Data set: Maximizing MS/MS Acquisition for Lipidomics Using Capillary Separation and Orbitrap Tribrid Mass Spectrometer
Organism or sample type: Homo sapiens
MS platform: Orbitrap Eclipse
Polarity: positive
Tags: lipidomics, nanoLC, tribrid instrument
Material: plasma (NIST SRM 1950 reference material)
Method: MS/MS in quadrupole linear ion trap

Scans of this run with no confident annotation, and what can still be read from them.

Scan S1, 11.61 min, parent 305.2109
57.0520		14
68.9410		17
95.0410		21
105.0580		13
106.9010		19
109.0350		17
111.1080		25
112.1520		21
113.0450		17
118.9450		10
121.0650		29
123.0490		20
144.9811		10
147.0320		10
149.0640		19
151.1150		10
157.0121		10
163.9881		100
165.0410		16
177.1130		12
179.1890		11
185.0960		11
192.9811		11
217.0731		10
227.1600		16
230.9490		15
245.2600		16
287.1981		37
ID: Ion formula probably C19H29O3+.

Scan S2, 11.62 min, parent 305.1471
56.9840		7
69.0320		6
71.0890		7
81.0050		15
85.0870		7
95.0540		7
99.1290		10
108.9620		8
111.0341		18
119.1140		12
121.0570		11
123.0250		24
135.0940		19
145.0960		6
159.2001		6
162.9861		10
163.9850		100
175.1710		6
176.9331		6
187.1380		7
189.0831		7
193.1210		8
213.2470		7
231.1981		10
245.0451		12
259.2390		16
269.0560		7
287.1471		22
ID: Ion formula probably C14H22N2NaO4+. This ion alone may not settle the call.

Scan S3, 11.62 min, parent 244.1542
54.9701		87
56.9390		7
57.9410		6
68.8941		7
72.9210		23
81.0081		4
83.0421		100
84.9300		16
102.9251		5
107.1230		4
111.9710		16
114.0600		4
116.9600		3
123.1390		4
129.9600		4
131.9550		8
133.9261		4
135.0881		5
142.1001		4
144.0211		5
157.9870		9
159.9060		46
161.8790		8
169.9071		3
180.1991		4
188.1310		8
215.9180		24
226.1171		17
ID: Ion formula probably C12H22NO4+. This scan alone may not settle the call. Much of the strong signal is not assigned to this ion.

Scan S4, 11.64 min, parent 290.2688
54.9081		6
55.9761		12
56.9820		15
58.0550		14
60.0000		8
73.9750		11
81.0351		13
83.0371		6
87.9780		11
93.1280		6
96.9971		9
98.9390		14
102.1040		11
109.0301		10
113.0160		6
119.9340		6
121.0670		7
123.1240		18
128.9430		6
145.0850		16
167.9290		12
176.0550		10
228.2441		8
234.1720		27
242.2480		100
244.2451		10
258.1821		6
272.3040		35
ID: Ion formula probably C16H36NO3+.

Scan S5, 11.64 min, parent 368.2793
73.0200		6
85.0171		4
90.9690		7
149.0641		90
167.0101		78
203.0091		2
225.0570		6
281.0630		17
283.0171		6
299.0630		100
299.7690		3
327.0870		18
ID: Composition C21H38NO4+; not identified further. This scan alone may not settle the call. Much of the strong signal is not assigned to this ion.

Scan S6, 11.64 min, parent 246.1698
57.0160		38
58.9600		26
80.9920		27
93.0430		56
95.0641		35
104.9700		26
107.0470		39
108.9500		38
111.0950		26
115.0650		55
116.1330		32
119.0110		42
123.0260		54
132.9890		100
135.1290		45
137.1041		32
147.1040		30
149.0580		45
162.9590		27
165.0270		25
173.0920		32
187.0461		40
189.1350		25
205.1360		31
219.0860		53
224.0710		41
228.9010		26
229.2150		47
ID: Ion formula probably C12H24NO4+. This scan alone may not settle the call. Much of the strong signal is not assigned to this ion.

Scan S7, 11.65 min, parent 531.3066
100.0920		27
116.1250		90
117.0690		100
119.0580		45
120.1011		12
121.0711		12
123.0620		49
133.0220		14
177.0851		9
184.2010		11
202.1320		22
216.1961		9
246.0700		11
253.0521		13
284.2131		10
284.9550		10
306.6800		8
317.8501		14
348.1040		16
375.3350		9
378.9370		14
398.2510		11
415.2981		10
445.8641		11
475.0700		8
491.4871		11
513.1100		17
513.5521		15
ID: No annotation.

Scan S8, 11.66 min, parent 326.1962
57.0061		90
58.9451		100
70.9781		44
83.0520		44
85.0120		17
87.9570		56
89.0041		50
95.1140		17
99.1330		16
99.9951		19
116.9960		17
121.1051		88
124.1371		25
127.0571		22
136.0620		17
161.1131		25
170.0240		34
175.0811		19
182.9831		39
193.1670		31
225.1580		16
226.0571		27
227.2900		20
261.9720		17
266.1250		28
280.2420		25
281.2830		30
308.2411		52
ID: Ion formula probably C17H28NO5+. Much of the strong signal is not assigned to this ion.

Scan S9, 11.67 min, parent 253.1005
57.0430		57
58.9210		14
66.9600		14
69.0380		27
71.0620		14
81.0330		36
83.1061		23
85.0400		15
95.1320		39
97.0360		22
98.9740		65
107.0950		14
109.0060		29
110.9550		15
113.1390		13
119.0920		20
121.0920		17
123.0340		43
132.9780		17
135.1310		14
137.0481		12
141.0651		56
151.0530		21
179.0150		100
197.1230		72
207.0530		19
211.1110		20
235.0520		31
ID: No confident match or formula.

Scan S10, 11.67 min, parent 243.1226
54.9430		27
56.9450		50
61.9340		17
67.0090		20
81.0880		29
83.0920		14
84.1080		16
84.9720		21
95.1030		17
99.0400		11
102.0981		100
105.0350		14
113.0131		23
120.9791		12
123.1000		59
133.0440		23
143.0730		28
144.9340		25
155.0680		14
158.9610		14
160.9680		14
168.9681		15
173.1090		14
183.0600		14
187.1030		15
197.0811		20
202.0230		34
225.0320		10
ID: Ion formula probably C12H19O5+. This ion alone may not settle the call. Much of the strong signal is not assigned to this ion.

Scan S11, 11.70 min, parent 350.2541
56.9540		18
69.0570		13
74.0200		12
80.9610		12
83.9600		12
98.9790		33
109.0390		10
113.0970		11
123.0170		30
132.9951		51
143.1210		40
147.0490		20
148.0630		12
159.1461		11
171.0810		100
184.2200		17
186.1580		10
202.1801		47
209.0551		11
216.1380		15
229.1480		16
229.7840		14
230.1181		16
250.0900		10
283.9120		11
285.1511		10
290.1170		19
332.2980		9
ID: Unassigned.

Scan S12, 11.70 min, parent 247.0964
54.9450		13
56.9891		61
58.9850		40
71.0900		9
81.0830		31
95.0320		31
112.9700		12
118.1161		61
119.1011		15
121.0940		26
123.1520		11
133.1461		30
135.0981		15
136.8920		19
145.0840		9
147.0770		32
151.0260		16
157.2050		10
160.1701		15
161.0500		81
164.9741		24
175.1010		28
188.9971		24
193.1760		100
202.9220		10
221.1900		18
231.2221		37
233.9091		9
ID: Ion formula probably C14H15O4+. Much of the strong signal is not assigned to this ion.

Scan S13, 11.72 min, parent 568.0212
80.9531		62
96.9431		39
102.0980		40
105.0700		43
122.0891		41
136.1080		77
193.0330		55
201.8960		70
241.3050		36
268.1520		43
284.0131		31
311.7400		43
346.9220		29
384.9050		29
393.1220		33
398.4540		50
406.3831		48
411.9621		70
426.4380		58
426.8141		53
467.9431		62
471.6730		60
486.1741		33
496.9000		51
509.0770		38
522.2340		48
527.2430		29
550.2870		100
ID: No annotation.

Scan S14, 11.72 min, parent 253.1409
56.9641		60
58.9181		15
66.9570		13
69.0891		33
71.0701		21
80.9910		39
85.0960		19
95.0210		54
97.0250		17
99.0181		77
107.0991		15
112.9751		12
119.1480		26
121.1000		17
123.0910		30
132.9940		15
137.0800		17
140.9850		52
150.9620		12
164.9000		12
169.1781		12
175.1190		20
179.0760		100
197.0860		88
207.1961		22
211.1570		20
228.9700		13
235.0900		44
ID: No confident match or formula.

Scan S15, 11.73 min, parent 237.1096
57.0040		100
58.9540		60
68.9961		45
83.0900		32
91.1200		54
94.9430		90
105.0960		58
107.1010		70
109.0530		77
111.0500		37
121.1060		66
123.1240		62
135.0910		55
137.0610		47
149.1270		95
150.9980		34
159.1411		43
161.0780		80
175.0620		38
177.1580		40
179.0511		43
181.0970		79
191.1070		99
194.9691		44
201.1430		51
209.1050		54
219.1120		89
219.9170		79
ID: Not annotated.

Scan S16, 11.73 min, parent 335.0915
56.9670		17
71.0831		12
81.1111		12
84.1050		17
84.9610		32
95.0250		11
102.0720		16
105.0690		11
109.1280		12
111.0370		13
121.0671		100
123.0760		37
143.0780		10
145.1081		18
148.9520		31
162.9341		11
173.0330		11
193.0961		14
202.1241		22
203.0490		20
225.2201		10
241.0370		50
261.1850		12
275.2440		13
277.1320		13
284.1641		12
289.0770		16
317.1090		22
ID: Neutral losses: C5H8O4 to 203.0490.

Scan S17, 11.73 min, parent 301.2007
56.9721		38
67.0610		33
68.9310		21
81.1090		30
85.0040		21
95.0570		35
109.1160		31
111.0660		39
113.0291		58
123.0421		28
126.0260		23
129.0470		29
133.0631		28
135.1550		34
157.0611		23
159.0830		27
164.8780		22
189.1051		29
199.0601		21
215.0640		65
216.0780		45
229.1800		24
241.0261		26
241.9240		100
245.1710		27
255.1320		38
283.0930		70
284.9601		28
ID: No confident match or formula.

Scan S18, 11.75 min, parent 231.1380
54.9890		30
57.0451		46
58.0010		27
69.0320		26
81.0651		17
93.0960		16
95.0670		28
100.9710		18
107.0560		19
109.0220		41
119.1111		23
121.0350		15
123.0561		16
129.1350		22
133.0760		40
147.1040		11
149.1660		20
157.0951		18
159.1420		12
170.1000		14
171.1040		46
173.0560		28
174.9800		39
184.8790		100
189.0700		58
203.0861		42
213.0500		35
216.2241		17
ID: No confident match or formula.

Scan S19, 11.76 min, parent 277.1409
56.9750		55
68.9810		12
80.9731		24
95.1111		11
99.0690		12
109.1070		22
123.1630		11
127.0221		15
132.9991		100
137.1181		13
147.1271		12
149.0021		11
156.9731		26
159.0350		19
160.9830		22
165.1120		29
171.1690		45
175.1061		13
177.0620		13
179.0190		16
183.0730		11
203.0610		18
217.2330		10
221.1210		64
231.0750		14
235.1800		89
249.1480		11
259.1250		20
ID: Ion formula probably C14H22NaO4+. This ion alone may not settle the call. Much of the strong signal is not assigned to this ion.
